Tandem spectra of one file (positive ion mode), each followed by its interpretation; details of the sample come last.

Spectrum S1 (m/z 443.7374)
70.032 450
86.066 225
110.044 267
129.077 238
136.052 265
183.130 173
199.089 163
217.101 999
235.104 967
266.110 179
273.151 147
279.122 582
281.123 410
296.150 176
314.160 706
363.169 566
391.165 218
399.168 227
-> Not annotated. Retention 148 s.

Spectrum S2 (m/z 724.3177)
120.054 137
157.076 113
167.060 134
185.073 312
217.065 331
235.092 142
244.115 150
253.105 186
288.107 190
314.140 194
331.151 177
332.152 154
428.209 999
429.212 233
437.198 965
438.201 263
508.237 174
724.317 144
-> Small ions: 157.076 C10H9N2+. Retention 155 s.

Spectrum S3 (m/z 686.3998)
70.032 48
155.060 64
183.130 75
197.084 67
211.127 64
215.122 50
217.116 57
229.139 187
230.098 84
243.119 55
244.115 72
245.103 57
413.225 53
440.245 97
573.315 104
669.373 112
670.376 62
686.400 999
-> Mass differences fit NH3 to 669.373. Retention 181 s.

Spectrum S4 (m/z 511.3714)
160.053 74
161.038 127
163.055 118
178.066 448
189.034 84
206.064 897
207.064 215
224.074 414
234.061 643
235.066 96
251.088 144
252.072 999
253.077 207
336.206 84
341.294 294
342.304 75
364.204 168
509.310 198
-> Small ions: 163.055 C13H7+. Retention 327 s.

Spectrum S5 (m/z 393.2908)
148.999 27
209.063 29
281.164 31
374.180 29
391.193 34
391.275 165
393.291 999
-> Ranked ion formulas (unconfirmed): C26H37N2O+ (32% of fragment height). Retention 400 s.

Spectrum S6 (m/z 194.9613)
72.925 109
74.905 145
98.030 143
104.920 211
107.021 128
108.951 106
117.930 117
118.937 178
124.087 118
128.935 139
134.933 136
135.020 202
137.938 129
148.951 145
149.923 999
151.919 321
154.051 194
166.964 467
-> Likely inorganic or metal-containing ion. Retention 564 s.

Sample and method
Sample origin: Staphylococcus sp.
Instrument: impact HD
Study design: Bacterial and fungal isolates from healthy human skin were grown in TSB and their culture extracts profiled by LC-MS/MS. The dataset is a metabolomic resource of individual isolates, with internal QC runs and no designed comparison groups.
Material: culture extract of skin isolate
Setting: human skin isolate
Medium: TSB
Extract: SPE HLB, 100% MeOH elution
Study: Human Skin Microbiome Isolates
